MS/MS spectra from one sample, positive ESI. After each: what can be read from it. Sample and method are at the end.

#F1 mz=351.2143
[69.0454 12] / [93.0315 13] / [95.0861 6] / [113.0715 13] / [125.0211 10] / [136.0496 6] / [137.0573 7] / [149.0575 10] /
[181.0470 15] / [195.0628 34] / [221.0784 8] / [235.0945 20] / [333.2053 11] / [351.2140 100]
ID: Tentative composition C18H32NaO5+. This spectrum alone may not be enough to confirm it. (p = 0.60). It comes off at 5.9 min.
Annotated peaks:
- 351.2140 precursor
- 333.2053 C18H30NaO4+
- 235.0945 C11H16NaO4+
- 221.0784 C10H14NaO4+
- 195.0628 C8H12NaO4+
- 181.0470 C7H10NaO4+
- 149.0575 C7H10NaO2+
- 137.0573 C6H10NaO2+
- 125.0211 C4H6NaO3+
- 95.0861 C7H11+
- 93.0315 C4H6NaO+

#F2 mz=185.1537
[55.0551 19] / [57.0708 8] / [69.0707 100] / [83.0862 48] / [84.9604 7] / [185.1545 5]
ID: Likely formula C11H20O2 ([M+H]+, ion C11H21O2+). (p = 0.88). It comes off at 6.4 min.
Candidates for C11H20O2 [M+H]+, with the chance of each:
- 6E-Nonenyl acetate, CCC=CCCCCCOC(C)=O, p=0.05
- 3,7-dimethyloct-6-en-1-yl formate, CC(C)=CCCC(C)CCOC=O, p=0.05
- not listed, p=0.90
Annotated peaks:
- 185.1545 precursor
- 83.0862 C6H11+
- 69.0707 C5H9+
- 57.0708 C4H9+
- 55.0551 C4H7+

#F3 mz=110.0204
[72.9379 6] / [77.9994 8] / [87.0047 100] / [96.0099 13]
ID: Probably not a sample metabolite as such: magnesium adduct ion, MgC2H4N3O+. This scan alone may not settle the call. (p = 0.90). It comes off at 6.8 min.

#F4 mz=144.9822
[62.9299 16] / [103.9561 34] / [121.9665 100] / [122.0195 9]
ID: Likely inorganic or metal-containing ion. (p = 0.80). It comes off at 4.4 min.

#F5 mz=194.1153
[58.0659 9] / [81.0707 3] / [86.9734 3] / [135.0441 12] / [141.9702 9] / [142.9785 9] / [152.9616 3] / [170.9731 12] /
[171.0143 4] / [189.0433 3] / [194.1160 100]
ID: Tentative composition C9H17NNaO2+. Another ion of the same compound would help confirm this. It comes off at 3.1 min.

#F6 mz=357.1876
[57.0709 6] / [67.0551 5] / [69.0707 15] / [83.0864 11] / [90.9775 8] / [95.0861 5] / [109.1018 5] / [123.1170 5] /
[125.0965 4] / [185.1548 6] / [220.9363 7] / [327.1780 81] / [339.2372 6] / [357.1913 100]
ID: Losses from the precursor: CH2O to 327.1780. Fragments with one fitting formula: 125.0965 C8H13O+, 123.1170 C9H15+, 109.1018 C8H13+, 95.0861 C7H11+, 83.0864 C6H11+, 69.0707 C5H9+. Ranked ion formulas (unconfirmed): C13H29N2O9+ (score 0.09, explains 59%). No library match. It comes off at 6.5 min.

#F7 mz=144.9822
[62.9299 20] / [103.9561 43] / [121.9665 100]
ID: Likely inorganic or metal-containing ion. (p = 0.80). It comes off at 6.6 min.

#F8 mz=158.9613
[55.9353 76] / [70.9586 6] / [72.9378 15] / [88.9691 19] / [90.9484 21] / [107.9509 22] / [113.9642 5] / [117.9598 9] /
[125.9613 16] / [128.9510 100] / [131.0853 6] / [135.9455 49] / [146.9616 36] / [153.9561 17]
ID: Likely inorganic or metal-containing ion. (p = 0.80). It comes off at 3.5 min.

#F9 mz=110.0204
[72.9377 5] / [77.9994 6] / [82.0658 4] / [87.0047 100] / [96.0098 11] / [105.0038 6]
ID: Probably not a sample metabolite as such: magnesium adduct ion, MgC2H4N3O+. (p = 0.92). It comes off at 4.3 min.

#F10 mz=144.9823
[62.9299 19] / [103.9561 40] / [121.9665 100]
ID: Likely inorganic or metal-containing ion. (p = 0.80). It comes off at 6.9 min.

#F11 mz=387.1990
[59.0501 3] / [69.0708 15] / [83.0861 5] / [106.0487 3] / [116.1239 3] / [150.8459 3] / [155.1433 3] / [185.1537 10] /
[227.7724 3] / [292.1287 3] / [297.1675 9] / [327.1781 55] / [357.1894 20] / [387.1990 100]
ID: Tentative composition C17H32NaO8+. (p = 0.70). It comes off at 6.2 min.
Annotated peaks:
- 387.1990 precursor
- 357.1894 C16H30NaO7+
- 327.1781 C15H28NaO6+
- 297.1675 C14H26NaO5+
- 185.1537 C11H21O2+
- 155.1433 C10H19O+
- 83.0861 C6H11+
- 69.0708 C5H9+
- 59.0501 C3H7O+

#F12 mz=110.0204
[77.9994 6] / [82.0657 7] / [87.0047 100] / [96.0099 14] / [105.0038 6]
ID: Probably not a sample metabolite as such: magnesium adduct ion, MgC2H4N3O+. (p = 0.92). It comes off at 3.9 min.

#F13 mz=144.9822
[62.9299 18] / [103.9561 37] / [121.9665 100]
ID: Likely inorganic or metal-containing ion. (p = 0.80). It comes off at 5.8 min.

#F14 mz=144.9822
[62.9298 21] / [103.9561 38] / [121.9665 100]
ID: Likely inorganic or metal-containing ion. (p = 0.80). It comes off at 5.5 min.

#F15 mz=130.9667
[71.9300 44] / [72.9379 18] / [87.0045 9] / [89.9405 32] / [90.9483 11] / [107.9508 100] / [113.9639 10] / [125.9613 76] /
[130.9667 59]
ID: Likely inorganic or metal-containing ion. (p = 0.80). It comes off at 3.4 min.

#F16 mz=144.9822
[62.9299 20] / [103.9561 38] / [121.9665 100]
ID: Likely inorganic or metal-containing ion. (p = 0.80). It comes off at 6.2 min.

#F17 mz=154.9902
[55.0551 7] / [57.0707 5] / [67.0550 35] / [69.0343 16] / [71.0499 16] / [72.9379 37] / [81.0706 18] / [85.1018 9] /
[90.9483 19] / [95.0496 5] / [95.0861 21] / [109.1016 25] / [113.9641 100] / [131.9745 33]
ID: Probably not a sample metabolite as such: iron adduct ion, FeC4H7N2O+. (p = 0.95). It comes off at 4.0 min.

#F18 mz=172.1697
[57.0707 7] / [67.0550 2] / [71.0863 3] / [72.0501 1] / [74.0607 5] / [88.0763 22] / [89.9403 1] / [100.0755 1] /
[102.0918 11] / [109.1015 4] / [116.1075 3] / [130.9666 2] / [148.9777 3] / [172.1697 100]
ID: [M+H]+ of C10H21NO, probably Decanamide, CCCCCCCCCC(N)=O. Class: Fatty Acyls. (p = 0.72). It comes off at 5.1 min.
Candidates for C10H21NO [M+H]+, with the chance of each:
- Decanamide, CCCCCCCCCC(N)=O, p=0.72
- not listed, p=0.28
Annotated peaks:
- 172.1697 precursor
- 116.1075 C6H14NO+ from *CCCCCC(N)=O
- 109.1015 C8H13+
- 102.0918 C5H12NO+ from *CCCCC(N)=O
- 100.0755 C5H10NO+ from *CCCCC(N)=O
- 88.0763 C4H10NO+ from *CCCC(N)=O
- 74.0607 C3H8NO+
- 71.0863 C5H11+ from *CCCCC
- 67.0550 C5H7+
- 57.0707 C4H9+ from *CCCC

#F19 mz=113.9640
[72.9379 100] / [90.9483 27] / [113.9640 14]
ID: Probably not a sample metabolite as such: iron adduct ion, FeC2H4NO+. (p = 0.97). It comes off at 3.3 min.

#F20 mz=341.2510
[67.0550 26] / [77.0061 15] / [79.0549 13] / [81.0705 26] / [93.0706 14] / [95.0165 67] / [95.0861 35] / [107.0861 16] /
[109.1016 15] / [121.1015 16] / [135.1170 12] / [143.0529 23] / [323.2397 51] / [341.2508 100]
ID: Fragments with one fitting formula: 135.1170 C10H15+, 121.1015 C9H13+, 109.1016 C8H13+, 107.0861 C8H11+, 95.0861 C7H11+, 93.0706 C7H9+, 81.0705 C6H9+, 79.0549 C6H7+, 67.0550 C5H7+. No formula scored well. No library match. It comes off at 5.6 min.

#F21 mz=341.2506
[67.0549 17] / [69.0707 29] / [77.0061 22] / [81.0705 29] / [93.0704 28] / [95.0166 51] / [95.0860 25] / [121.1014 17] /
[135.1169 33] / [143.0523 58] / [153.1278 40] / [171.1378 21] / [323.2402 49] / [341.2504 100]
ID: Losses from the precursor: H2O to 323.2402. Fragments with one fitting formula: 153.1278 C10H17O+, 135.1169 C10H15+, 121.1014 C9H13+, 95.0860 C7H11+, 93.0704 C7H9+, 81.0705 C6H9+, 69.0707 C5H9+, 67.0549 C5H7+. No formula scored well. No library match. It comes off at 6.4 min.

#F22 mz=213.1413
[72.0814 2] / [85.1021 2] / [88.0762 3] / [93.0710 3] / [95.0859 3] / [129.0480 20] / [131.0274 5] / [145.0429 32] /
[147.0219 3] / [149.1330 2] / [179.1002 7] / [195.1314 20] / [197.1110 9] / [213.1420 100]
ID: Losses from the precursor: H2O to 195.1314. Fragments with one fitting formula: 149.1330 C11H17+, 95.0859 C7H11+, 85.1021 C6H13+, 72.0814 C4H10N+. No formula scored well. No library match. It comes off at 3.1 min.

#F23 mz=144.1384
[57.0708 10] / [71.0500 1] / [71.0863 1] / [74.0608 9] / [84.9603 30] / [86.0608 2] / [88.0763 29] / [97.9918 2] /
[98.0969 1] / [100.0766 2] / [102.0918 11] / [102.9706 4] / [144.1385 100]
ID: Likely formula C8H17NO ([M+H]+, ion C8H18NO+). Class: Fatty Acyls. (p = 0.93). It comes off at 3.8 min.
Candidates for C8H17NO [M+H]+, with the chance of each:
- Octanamide, CCCCCCCC(N)=O, p=0.50
- 4-ethylhexanamide, CCC(CC)CCC(N)=O, p=0.03
- not listed, p=0.47
Annotated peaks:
- 144.1385 precursor
- 102.0918 C5H12NO+
- 100.0766 C5H10NO+
- 98.0969 C6H12N+
- 88.0763 C4H10NO+
- 86.0608 C4H8NO+
- 74.0608 C3H8NO+
- 71.0863 C5H11+
- 71.0500 C4H7O+
- 57.0708 C4H9+

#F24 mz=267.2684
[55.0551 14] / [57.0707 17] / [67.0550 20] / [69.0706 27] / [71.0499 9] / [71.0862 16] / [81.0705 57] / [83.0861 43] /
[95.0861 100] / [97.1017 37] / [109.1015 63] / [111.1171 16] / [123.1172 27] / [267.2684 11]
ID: A weak lead: FOH 18:2, C18H34O, [M+H]+. (p = 0.53). It comes off at 6.6 min.
Annotated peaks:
- 267.2684 precursor
- 123.1172 C9H15+
- 111.1171 C8H15+
- 109.1015 C8H13+
- 97.1017 C7H13+
- 95.0861 C7H11+
- 83.0861 C6H11+
- 81.0705 C6H9+
- 71.0862 C5H11+
- 71.0499 C4H7O+
- 69.0706 C5H9+
- 67.0550 C5H7+
- 57.0707 C4H9+
- 55.0551 C4H7+

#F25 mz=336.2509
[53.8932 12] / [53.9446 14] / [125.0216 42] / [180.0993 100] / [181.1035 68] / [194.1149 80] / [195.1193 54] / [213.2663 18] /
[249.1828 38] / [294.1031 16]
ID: Tentative composition C18H35NNaO3+. Another ion of the same compound would help confirm this. (p = 0.86). It comes off at 5.5 min.
Annotated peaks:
- 249.1828 C14H26NaO2+
- 194.1149 C9H17NNaO2+
- 180.0993 C8H15NNaO2+
- 125.0216 C4H6NaO3+

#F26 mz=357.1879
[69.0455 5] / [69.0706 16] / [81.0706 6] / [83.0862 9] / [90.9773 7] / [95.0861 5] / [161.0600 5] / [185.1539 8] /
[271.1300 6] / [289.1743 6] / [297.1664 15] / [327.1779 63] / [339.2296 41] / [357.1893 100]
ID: Losses from the precursor: CH2O to 327.1779. Fragments with one fitting formula: 95.0861 C7H11+, 83.0862 C6H11+, 81.0706 C6H9+, 69.0706 C5H9+, 69.0455 C3H5N2+. No formula scored well. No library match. It comes off at 5.8 min.

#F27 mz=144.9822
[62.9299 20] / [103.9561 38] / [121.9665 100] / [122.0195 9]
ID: Likely inorganic or metal-containing ion. (p = 0.80). It comes off at 4.1 min.

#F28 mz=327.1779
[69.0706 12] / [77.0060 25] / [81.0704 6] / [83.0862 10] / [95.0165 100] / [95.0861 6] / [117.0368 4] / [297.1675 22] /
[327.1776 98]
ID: Losses from the precursor: CH2O to 297.1675. Fragments with one fitting formula: 95.0861 C7H11+, 83.0862 C6H11+, 81.0704 C6H9+, 69.0706 C5H9+. No formula scored well. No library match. It comes off at 6.0 min.

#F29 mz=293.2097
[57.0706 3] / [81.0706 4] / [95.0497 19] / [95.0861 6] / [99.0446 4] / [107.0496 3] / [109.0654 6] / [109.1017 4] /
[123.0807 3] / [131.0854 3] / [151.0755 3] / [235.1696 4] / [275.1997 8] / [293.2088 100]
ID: Losses from the precursor: H2O to 275.1997. Fragments with one fitting formula: 123.0807 C8H11O+, 109.1017 C8H13+, 107.0496 C7H7O+, 99.0446 C5H7O2+, 95.0861 C7H11+, 81.0706 C6H9+, 57.0706 C4H9+. No formula scored well. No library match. It comes off at 4.9 min.

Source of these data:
Mass spectrometer: Q Exactive
Dose: 10 ug/ml
Study: samples run for paper
Keywords: negative mode
MassIVE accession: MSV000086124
